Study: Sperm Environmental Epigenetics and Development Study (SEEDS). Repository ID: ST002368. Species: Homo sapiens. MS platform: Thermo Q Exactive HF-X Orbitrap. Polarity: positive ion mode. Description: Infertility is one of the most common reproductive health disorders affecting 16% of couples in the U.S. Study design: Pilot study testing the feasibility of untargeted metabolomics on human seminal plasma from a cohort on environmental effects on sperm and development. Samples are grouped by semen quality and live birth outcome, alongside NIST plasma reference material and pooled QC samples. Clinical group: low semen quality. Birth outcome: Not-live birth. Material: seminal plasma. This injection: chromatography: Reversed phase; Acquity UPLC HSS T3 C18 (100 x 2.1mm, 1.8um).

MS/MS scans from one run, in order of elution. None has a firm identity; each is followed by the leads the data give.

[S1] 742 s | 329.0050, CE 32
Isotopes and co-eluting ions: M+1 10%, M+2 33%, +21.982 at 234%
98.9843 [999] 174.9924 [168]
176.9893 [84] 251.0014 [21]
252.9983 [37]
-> Tentative composition C9H19Cl3O4P+. The selected precursor is its M+2 isotope peak.

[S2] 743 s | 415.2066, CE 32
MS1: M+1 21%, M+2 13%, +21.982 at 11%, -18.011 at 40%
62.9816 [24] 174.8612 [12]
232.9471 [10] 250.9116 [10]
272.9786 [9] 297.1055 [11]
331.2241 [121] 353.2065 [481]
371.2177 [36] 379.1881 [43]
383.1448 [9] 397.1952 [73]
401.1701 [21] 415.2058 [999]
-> Losses from the precursor: H2O to 397.1952.

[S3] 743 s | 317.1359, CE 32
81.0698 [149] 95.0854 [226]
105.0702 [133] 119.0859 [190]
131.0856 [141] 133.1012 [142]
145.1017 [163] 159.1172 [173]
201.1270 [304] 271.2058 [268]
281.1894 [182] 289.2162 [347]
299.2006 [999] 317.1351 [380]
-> Ion C16H22NaO5+, likely [M+Na]+ of C16H22O5; structure open. The spectrum may be mixed.
Annotated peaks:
- 317.1351 precursor
- 201.1270 C14H17O+
- 159.1172 C12H15+
- 145.1017 C11H13+
- 133.1012 C10H13+
- 131.0856 C10H11+
- 119.0859 C9H11+
- 105.0702 C8H9+
- 95.0854 C7H11+
- 81.0698 C6H9+

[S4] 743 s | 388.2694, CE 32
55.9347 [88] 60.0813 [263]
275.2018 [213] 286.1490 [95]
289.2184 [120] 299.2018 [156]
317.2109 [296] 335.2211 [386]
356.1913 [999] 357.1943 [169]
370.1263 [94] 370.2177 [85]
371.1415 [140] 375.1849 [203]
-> Tentative composition C20H38NO6+. Another ion of the same compound would help confirm this. The spectrum may be mixed.

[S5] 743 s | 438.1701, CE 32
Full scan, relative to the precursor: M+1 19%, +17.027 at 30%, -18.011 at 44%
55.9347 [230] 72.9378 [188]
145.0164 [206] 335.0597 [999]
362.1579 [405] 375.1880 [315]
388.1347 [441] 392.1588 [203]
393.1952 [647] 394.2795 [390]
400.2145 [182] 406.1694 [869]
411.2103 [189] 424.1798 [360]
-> Unknown.

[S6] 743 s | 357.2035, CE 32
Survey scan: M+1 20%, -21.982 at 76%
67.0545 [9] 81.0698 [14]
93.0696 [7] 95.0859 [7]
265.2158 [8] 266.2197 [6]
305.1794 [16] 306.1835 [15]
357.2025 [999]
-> Ion C20H30NaO4+, likely [M+Na]+ of C20H30O4; structure open.
Annotated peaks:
- 357.2025 precursor
- 306.1835 C18H26O4+•
- 265.2158 C17H29O2+ loss of C3HNaO2
- 95.0859 C7H11+
- 93.0696 C7H9+
- 81.0698 C6H9+
- 67.0545 C5H7+

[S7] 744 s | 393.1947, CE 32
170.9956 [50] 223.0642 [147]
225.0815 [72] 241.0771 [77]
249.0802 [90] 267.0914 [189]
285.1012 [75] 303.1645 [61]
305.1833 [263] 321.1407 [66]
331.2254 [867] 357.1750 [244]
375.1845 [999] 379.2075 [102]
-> Losses from the precursor: H2O to 375.1845. The spectrum may be mixed.

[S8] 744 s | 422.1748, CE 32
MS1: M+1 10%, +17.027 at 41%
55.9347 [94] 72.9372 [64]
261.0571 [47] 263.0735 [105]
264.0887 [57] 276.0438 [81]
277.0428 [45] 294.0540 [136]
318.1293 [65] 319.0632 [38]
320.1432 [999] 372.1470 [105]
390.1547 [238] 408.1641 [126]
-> Probably not a sample metabolite as such: iron adduct ion, FeC16H35N4O3Cl+.

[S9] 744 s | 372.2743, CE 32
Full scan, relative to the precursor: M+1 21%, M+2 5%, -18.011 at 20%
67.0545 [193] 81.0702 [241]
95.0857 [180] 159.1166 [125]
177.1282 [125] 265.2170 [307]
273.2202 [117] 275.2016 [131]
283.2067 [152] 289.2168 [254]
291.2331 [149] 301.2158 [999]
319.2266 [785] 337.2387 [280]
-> Ion C20H38NO5+, likely [M+NH4]+ of C20H34O5; structure open. Likely class: Fatty Acyls.
Annotated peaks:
- 337.2387 C20H33O4+ loss of H2O + NH3
- 319.2266 C20H31O3+ loss of 2 H2O + NH3
- 301.2158 C20H29O2+ loss of H9NO3
- 291.2331 C19H31O2+ loss of CH7NO3
- 289.2168 C19H29O2+ loss of CH9NO3
- 283.2067 C20H27O+ loss of H11NO4
- 275.2016 C18H27O2+ loss of C2H11NO3
- 265.2170 C17H29O2+
- 177.1282 C12H17O+
- 159.1166 C12H15+
- 95.0857 C7H11+
- 81.0702 C6H9+
- 67.0545 C5H7+
Ranked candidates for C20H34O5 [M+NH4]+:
- alprostadil, CCCCCC(O)C=CC1C(O)CC(=O)C1CCCCCCC(=O)O, p=30%
- CCCCCC1C(=O)CC(O)C1C=CC(O)CCCCCCC(=O)O, p=6%
- Prostaglandin H1, CCCCCC(O)C=CC1C2CC(OO2)C1CCCCCCC(=O)O, p=5%
- CCCCCC(O)C=CC1CC(O)C(=O)C1CCCCCCC(=O)O, p=5%
- not listed, p=54%

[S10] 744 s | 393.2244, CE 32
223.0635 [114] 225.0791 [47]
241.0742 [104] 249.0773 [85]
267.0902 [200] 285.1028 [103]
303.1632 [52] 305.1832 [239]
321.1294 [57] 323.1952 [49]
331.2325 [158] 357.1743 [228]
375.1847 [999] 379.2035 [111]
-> Tentative composition C20H34NaO6+. A better scan would help confirm this. Some main peaks are unassigned, so the spectrum may be mixed. The spectrum may be mixed.

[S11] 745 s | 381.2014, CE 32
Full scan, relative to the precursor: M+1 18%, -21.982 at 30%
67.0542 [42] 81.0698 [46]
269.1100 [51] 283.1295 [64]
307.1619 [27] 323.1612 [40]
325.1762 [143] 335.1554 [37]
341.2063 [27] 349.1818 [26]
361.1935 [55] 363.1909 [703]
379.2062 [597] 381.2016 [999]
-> Losses from the precursor: H2O to 363.1909. Small ions: 81.0698 C6H9+, 67.0542 C5H7+.

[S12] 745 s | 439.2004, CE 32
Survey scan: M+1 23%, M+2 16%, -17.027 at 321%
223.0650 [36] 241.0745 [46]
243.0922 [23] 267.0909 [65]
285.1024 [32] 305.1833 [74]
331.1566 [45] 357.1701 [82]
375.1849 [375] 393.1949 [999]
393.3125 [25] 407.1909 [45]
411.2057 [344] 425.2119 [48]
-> Losses from the precursor: CO to 411.2057, CH2O2 to 393.1949, CH2O2 + H2O to 375.1849.

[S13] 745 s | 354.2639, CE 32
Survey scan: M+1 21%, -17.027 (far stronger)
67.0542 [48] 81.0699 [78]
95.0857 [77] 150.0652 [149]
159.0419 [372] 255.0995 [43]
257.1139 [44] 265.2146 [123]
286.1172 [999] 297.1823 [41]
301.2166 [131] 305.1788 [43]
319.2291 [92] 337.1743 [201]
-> Tentative composition C20H36NO4+. Some main peaks are unassigned, so the spectrum may be mixed.

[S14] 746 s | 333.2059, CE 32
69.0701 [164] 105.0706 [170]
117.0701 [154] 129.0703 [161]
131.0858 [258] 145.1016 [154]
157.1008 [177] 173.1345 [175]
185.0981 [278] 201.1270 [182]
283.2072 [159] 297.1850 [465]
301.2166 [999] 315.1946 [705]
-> The ion is C20H29O4+. The spectrum may be mixed.
Annotated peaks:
- 315.1946 C20H27O3+ loss of H2O
- 297.1850 C20H25O2+ loss of 2 H2O
- 201.1270 C14H17O+
- 157.1008 C12H13+
- 145.1016 C11H13+
- 131.0858 C10H11+
- 129.0703 C10H9+
- 117.0701 C9H9+
- 105.0706 C8H9+
- 69.0701 C5H9+

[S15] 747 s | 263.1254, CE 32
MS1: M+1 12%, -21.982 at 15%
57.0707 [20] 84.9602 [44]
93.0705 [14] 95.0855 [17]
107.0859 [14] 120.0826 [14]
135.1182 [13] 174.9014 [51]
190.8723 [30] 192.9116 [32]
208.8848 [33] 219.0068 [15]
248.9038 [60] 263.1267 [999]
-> Reads as inorganic or metal-containing ion.

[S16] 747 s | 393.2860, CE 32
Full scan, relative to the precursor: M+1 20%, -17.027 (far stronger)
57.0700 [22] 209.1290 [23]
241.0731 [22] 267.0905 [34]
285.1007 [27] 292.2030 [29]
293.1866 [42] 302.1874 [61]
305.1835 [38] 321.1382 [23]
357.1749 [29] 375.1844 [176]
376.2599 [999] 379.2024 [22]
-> [M+NH4]+ of C21H33N3O3; best candidate, uncertain: CC(C)(C)C(=O)Nc1cc(NC(=O)C(C)(C)C)cc(NC(=O)C(C)(C)C)c1. A better scan would help confirm this.
Annotated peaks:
- 376.2599 C21H34N3O3+ loss of NH3
- 293.1866 C16H25N2O3+
Ranked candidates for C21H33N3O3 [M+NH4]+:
- CC(C)(C)C(=O)Nc1cc(NC(=O)C(C)(C)C)cc(NC(=O)C(C)(C)C)c1, p=61%
- N-[3,5-bis(2-methylbutanoylamino)phenyl]-2-methylbutanamide, CCC(C)C(=O)Nc1cc(NC(=O)C(C)CC)cc(NC(=O)C(C)CC)c1, p=4%
- not listed, p=35%

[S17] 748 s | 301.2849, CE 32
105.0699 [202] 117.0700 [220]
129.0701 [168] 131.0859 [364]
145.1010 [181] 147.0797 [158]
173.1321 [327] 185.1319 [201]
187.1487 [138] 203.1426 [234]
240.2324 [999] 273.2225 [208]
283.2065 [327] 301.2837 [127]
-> Tentative composition C17H37N2O2+. The spectrum may be mixed.
Annotated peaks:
- 301.2837 precursor
- 240.2324 C15H30NO+ loss of C2H7NO
- 145.1010 C11H13+
- 131.0859 C10H11+
- 117.0700 C9H9+
- 105.0699 C8H9+
Ranked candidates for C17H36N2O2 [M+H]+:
- lauramidopropyl dimethylamine oxide, CCCCCCCCCCCC(=O)NCCC[N+](C)(C)[O-], p=40%
- not listed, p=60%

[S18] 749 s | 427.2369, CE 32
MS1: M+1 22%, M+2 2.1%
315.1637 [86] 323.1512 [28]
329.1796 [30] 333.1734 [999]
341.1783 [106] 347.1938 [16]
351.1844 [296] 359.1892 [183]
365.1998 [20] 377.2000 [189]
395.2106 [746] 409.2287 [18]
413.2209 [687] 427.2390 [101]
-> Formula candidates: C20H35N4O4S+ 0.40. Losses from the precursor: CH4O to 395.2106.

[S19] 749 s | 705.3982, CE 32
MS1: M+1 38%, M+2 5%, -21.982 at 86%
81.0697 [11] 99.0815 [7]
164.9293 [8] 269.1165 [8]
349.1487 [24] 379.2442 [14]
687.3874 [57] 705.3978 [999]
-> Tentative composition C40H58NaO9+. Another ion of the same compound would help confirm this.
Annotated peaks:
- 705.3978 precursor
- 687.3874 C40H56NaO8+ loss of H2O
- 349.1487 C15H25O9+
- 269.1165 C17H17O3+
- 99.0815 C6H11O+
- 81.0697 C6H9+

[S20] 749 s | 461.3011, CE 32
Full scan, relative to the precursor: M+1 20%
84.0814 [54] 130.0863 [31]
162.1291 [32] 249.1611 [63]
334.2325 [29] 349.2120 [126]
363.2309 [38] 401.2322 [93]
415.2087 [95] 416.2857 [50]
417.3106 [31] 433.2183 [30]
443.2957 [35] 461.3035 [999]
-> Losses from the precursor: CO2 to 417.3106. Small ions: 130.0863 C6H12NO2+, 84.0814 C5H10N+.

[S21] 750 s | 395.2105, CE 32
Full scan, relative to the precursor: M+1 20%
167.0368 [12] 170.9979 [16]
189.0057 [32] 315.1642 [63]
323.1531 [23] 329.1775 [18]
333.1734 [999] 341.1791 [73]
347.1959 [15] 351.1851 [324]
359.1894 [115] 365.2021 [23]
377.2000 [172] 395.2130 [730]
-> Losses from the precursor: H2O to 377.2000, 2 H2O to 359.1894.

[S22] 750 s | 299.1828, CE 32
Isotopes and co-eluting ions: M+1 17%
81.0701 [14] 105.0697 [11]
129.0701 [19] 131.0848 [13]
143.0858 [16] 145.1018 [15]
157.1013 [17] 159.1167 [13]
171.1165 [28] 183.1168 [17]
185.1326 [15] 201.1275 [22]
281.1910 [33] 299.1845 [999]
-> Small ions: 171.1165 C13H15+, 159.1167 C12H15+, 157.1013 C12H13+, 145.1018 C11H13+, 143.0858 C11H11+, 129.0701 C10H9+, 105.0697 C8H9+, 81.0701 C6H9+.

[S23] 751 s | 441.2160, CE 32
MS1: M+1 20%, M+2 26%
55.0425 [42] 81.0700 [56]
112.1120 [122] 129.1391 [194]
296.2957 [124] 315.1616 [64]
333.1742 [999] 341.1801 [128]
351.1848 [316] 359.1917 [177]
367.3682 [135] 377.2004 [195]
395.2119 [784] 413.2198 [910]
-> Losses from the precursor: CH2O2 to 395.2119, CH2O2 + H2O to 377.2004. Small ions: 129.1391 C7H17N2+, 112.1120 C7H14N+, 81.0700 C6H9+.

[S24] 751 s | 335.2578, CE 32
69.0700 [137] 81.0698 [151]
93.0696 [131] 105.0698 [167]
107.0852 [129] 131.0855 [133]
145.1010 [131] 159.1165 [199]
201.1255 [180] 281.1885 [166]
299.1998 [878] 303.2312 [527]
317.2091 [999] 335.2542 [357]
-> The ion is C21H35O3+. A better scan would help confirm this. The spectrum may be mixed.

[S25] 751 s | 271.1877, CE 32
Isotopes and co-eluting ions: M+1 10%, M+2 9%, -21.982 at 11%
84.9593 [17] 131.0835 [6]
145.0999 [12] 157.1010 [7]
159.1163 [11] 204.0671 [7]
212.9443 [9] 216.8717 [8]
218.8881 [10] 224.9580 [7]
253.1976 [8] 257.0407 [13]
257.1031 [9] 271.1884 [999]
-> Tentative composition C19H25O+. The selected precursor is its M+2 isotope peak.

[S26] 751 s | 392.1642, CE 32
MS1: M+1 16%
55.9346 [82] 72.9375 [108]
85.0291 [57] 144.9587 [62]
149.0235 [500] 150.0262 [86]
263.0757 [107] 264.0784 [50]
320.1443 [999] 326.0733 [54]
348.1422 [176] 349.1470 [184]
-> Formula candidates: C19H26N3O4S+ 0.46. Small ions: 85.0291 C4H5O2+.

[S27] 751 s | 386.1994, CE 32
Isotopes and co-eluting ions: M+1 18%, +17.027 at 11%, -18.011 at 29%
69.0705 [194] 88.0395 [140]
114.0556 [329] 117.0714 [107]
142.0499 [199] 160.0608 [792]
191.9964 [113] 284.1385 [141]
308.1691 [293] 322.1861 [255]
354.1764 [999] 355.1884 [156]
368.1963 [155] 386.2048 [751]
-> Small ions: 160.0608 C6H10NO4+, 142.0499 C6H8NO3+, 114.0556 C5H8NO2+, 88.0395 C3H6NO2+, 69.0705 C5H9+.

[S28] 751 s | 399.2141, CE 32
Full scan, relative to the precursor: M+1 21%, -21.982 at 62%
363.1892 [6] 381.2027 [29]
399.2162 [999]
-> Tentative composition C22H32NaO5+. A better scan would help confirm this.
Annotated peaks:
- 399.2162 precursor
- 381.2027 C22H30NaO4+ loss of H2O
Ranked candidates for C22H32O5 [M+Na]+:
- CCC=CCC=CCC1C(=O)CC(O)C1C=CC(O)CC=CCCC(=O)O, p=11%
- 4-D4t-NeuroP, CCC=CCC=CCC=CCC1C(=O)CC(O)C1C=CC(O)CCC(=O)O, p=6%
- CCC=CCC1C(=O)CC(O)C1C=CC(O)CC=CCC=CCCC(=O)O, p=3%
- CCC=CCC=CCC1C(O)CC(=O)C1C=CC(O)CC=CCCC(=O)O, p=3%
- CCC=CCC1C(O)CC(=O)C1C=CC(O)CC=CCC=CCCC(=O)O, p=3%
- not listed, p=74%

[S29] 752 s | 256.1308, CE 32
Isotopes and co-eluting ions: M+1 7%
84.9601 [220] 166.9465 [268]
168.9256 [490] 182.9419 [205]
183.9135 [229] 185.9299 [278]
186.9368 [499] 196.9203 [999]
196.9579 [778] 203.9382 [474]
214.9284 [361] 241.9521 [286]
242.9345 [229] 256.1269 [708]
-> Reads as inorganic or metal-containing ion.
